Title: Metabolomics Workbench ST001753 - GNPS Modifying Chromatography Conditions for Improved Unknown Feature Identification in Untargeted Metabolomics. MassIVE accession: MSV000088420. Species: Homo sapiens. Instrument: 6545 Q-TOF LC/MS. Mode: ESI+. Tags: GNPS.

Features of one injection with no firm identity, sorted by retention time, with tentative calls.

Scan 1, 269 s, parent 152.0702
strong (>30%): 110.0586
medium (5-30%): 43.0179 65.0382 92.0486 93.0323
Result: Ion formula probably C8H10NO2+. The call may need more than this one scan.

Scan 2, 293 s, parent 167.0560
strong (>30%): 110.0348 [C4H4N3O+ (loss of C2H3NO)] 167.0556 [precursor]
medium (5-30%): 55.0295 [C2H3N2+] 120.9526 138.9624
weak (<5%): 124.0510 [C5H6N3O+ (loss of HNCO)]
Result: Tentatively 1-Methylxanthine, Cn1c(=O)[nH]c2nc[nH]c2c1=O (C6H6N4O2, [M+H]+). Likely class: Imidazopyrimidines. Estimated probability 0.65.
Chance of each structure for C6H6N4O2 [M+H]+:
- 65% 1-Methylxanthine, Cn1c(=O)[nH]c2nc[nH]c2c1=O
- 35% other

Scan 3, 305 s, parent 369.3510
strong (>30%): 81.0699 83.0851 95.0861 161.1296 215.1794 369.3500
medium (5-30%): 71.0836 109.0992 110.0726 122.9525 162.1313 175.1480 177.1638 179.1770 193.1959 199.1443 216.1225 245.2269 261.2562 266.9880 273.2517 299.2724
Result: Fragments with one fitting formula: 95.0861 C7H11+, 83.0851 C6H11+, 81.0699 C6H9+.

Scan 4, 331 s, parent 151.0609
strong (>30%): 110.0347 [C4H4N3O+ (loss of C2H3N)] 151.0607 [precursor]
medium (5-30%): 82.0394 [C3H4N3+ (loss of C3H3NO)] 88.9621 94.0404 [C4H4N3+ (loss of C2H3NO)] 104.0468 104.9596 106.9471 109.0736 122.9483 124.0495 [C5H6N3O+ (loss of HCN)]
weak (<5%): 55.0296 [C2H3N2+ (loss of C4H4N2O)] 95.9525
Result: Ion formula probably C6H7N4O+. The call may need more than this one scan. Estimated probability 0.79.

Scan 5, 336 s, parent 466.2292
strong (>30%): 129.0998 147.1106 351.2018 [C17H27N4O4+] 466.2256 [precursor]
medium (5-30%): 101.1077 [C5H13N2+] 111.0720 120.0810 [C8H10N+] 130.0845 216.9642 239.1177 [C15H15N2O+] 252.1085 293.9259 303.2046 338.1243 [C16H20NO7+] 374.7618 376.7232 384.8503 415.8406 447.7647 448.2038 449.2006 [C21H29N4O7+ (loss of NH3)] 452.3369
Result: Ion formula probably C21H32N5O7+. Estimated probability 0.53.

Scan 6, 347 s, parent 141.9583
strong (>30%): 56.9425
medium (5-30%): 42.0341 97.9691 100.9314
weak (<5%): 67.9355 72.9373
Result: Likely inorganic or metal-containing ion. Estimated probability 0.80.

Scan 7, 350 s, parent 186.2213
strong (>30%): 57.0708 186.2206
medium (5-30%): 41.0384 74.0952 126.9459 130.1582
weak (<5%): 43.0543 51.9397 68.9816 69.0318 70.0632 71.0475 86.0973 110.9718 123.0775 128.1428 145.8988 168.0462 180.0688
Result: Ion formula probably C12H28N+. The call may need more than this one scan.

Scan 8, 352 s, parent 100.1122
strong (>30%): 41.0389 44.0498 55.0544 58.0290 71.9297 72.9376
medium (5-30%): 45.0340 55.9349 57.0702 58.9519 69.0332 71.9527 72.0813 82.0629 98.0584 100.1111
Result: Ion C6H14N+, likely [M+H]+ of C6H13N; structure open.

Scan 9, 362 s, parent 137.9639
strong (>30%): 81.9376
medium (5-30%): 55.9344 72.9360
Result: Likely inorganic or metal-containing ion. Estimated probability 0.80.

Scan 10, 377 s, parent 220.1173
strong (>30%): 90.0545 [C3H8NO2+]
medium (5-30%): 41.0382 [C3H5+] 43.0180 [C2H3O+] 57.0706 [C4H9+] 59.0493 [C3H7O+] 69.0680 70.0296 72.0452 [C3H6NO+] 73.0293 84.9597 85.0658 87.0807 [C5H11O+] 98.0243 [C4H4NO2+] 100.9696 103.0736 124.0760 [C7H10NO+ (loss of C2H8O4)] 132.1004 134.9167 142.0848 166.0866 [C9H12NO2+ (loss of 3 H2O)] 175.0174 184.0931
Result: Tentatively pantothenic acid, CC(C)(CO)C(O)C(=O)NCCC(=O)O (C9H17NO5, [M+H]+). This scan alone may not settle the call. Estimated probability 0.54.
Chance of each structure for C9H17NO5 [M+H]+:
- 54% pantothenic acid, CC(C)(CO)C(O)C(=O)NCCC(=O)O
- 46% other

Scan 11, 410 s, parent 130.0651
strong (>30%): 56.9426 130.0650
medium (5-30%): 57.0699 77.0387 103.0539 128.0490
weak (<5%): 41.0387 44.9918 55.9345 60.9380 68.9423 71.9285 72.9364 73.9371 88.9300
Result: Ion formula C9H8N+; adduct and structure open.

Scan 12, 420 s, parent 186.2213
strong (>30%): 57.0701 [C4H9+] 130.1584 [C8H20N+ (loss of C4H8)] 186.2210 [precursor]
medium (5-30%): 41.0389 [C3H5+] 72.0819 74.0964 [C4H12N+] 87.0550 96.9383 118.0649 131.1615
weak (<5%): 68.9618 128.1422 [C8H18N+ (loss of C4H10)]
Result: Ion formula probably C12H28N+. The call may need more than this one scan. Estimated probability 0.84.

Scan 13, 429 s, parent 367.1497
strong (>30%): 188.0698 [C11H10NO2+] 229.0959 [C13H13N2O2+] 332.1129 [C17H18NO6+ (loss of H2O + NH3)]
medium (5-30%): 130.0654 [C9H8N+] 132.0806 [C9H10N+] 144.0800 [C10H10N+] 146.0602 [C9H8NO+] 156.0803 [C11H10N+] 170.0591 [C11H8NO+] 183.0892 202.0832 210.0898 [C14H12NO+] 218.0645 [C8H12NO6+] 230.0899 254.0789 258.1113 [C15H16NO3+] 271.1057 [C15H15N2O3+ (loss of C2H8O4)] 276.1225 [C15H18NO4+ (loss of C2H5NO3)] 296.0904 [C17H14NO4+ (loss of H9NO3)] 303.1314 331.1264 [C17H19N2O5+ (loss of 2 H2O)] 349.1385 [C17H21N2O6+ (loss of H2O)]
Result: Likely 1-beta-D-Glucopyranosyl-L-tryptophan, NC(Cc1cn(C2OC(CO)C(O)C(O)C2O)c2ccccc12)C(=O)O or a close isomer (C17H22N2O7, [M+H]+). Estimated probability 0.84.
Chance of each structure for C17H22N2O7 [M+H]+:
- 30% Tryptophan 2-C-mannoside, NC(Cc1c(C2OC(CO)C(O)C(O)C2O)[nH]c2ccccc12)C(=O)O
- 22% 1-beta-D-Glucopyranosyl-L-tryptophan, NC(Cc1cn(C2OC(CO)C(O)C(O)C2O)c2ccccc12)C(=O)O
- 3% O=C(O)C1Cc2c([nH]c3ccccc23)C(C(O)C(O)C(O)C(O)CO)N1
- 45% other

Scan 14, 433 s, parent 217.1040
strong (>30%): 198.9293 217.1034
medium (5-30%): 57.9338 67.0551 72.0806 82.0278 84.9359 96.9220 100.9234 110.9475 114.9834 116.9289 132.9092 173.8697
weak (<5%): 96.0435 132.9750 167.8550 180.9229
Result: Fragments with one fitting formula: 82.0278 C4H4NO+, 72.0806 C4H10N+.

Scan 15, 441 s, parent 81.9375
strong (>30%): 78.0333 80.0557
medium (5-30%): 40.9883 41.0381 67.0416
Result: Not annotated.
